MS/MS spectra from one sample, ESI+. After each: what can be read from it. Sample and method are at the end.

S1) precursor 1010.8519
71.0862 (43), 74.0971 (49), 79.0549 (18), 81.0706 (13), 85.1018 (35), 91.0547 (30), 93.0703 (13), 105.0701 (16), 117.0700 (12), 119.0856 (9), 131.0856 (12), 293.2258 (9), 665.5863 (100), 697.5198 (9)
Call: Ion formula probably C65H113NNaO5+. This ion alone may not settle the call. (p = 0.58). RT 16.4 min. Collision energy 40.

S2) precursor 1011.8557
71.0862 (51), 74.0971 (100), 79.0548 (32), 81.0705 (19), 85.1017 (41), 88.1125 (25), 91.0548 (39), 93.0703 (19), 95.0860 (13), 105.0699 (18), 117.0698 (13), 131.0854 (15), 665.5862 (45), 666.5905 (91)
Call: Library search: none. No formula scored well. By mass alone: 91.0548 C7H7+, 85.1017 C6H13+, 79.0548 C6H7+, 74.0971 C4H12N+, 71.0862 C5H11+. RT 16.4 min. Collision energy 40.

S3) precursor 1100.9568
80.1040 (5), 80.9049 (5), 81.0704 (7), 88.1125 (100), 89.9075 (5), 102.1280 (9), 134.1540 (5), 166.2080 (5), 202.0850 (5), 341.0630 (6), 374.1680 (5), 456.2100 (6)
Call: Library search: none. No formula scored well. By mass alone: 102.1280 C6H16N+, 88.1125 C5H14N+, 81.0704 C6H9+. RT 16.5 min. Collision energy 40.

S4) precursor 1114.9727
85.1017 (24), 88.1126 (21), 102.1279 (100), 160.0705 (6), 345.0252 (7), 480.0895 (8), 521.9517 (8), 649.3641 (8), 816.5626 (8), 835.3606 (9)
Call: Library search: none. No formula scored well. By mass alone: 102.1279 C6H16N+, 88.1126 C5H14N+, 85.1017 C6H13+. RT 16.5 min. Collision energy 40.

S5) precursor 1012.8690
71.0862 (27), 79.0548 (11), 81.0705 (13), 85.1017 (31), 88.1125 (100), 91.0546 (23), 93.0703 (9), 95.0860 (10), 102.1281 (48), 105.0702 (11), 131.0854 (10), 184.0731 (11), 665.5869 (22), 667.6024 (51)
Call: Ion formula probably C67H114NO5+. This ion alone may not settle the call. (p = 0.86). RT 16.5 min. Collision energy 40.

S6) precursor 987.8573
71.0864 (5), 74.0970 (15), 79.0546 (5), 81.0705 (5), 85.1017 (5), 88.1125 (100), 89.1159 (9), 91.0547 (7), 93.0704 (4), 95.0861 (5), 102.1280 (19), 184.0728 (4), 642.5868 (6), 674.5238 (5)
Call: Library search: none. No formula scored well. By mass alone: 102.1280 C6H16N+, 91.0547 C7H7+, 88.1125 C5H14N+, 74.0970 C4H12N+, 71.0864 C5H11+. The spectrum may be mixed. RT 16.6 min. Collision energy 40.

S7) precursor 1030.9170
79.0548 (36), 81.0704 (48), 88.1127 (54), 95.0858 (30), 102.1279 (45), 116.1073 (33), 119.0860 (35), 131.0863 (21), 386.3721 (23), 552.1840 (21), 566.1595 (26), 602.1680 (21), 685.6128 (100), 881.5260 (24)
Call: Ion formula probably C68H120NO5+. This ion alone may not settle the call. (p = 0.57). RT 16.6 min. Collision energy 40.

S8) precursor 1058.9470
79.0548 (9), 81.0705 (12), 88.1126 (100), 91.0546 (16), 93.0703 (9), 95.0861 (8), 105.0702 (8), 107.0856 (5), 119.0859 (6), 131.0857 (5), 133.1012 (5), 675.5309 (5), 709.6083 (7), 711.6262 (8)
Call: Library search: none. No formula scored well. By mass alone: 93.0703 C7H9+, 91.0546 C7H7+, 88.1126 C5H14N+, 81.0705 C6H9+, 79.0548 C6H7+. RT 16.6 min. Collision energy 40.

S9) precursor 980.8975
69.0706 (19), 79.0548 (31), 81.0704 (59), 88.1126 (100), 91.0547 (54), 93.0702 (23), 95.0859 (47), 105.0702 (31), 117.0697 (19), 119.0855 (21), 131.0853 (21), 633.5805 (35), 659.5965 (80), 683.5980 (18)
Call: Ion formula probably C64H118NO5+. This ion alone may not settle the call. (p = 0.84) The spectrum may be mixed. RT 16.6 min. Collision energy 40.

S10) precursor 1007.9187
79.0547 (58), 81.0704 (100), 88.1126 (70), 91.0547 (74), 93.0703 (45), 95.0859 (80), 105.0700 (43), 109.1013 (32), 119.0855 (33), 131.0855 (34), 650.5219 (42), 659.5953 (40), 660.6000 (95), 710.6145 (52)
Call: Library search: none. No formula scored well. By mass alone: 95.0859 C7H11+, 91.0547 C7H7+, 88.1126 C5H14N+, 81.0704 C6H9+, 79.0547 C6H7+. The spectrum may be mixed. RT 16.6 min. Collision energy 40.

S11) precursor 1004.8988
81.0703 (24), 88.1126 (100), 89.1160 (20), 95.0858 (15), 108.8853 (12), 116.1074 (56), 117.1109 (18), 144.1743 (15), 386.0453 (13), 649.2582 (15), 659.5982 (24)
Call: Ion formula probably C66H118NO5+. This ion alone may not settle the call. (p = 0.58). RT 16.6 min. Collision energy 40.

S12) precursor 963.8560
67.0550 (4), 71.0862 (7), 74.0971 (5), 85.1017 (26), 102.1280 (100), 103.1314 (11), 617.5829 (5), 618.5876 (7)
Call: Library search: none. No formula scored well. By mass alone: 102.1280 C6H16N+, 85.1017 C6H13+, 74.0971 C4H12N+, 71.0862 C5H11+. The spectrum may be mixed. RT 16.7 min. Collision energy 40.

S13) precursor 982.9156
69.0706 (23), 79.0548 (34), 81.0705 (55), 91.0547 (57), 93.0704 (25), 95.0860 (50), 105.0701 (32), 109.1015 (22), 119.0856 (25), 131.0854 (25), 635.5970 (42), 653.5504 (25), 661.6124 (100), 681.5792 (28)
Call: Ion formula probably C64H120NO5+. This ion alone may not settle the call. (p = 0.73) The spectrum may be mixed. RT 16.8 min. Collision energy 40.

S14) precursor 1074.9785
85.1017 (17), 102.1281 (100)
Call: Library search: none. No formula scored well. By mass alone: 102.1281 C6H16N+, 85.1017 C6H13+. RT 16.8 min. Collision energy 40.

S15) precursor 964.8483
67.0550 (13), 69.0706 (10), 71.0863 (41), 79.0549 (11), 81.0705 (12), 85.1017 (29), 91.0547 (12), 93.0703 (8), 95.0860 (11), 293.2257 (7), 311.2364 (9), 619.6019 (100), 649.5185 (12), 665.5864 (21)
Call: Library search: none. No formula scored well. By mass alone: 91.0547 C7H7+, 85.1017 C6H13+, 81.0705 C6H9+, 71.0863 C5H11+, 67.0550 C5H7+. The spectrum may be mixed. RT 16.8 min. Collision energy 40.

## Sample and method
Species: Mus musculus
MS platform: Thermo Q Exactive Plus Orbitrap
Study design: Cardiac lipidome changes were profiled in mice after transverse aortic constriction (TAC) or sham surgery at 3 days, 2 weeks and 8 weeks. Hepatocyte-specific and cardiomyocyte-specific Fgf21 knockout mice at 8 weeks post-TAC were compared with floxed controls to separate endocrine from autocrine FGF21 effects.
Sample: material: heart; time: 3 days post-surgery; genotype: Fgf21 floxed control (wild type); method: positive ion mode, reversed phase C18; treatment: sham surgery (control)
Title: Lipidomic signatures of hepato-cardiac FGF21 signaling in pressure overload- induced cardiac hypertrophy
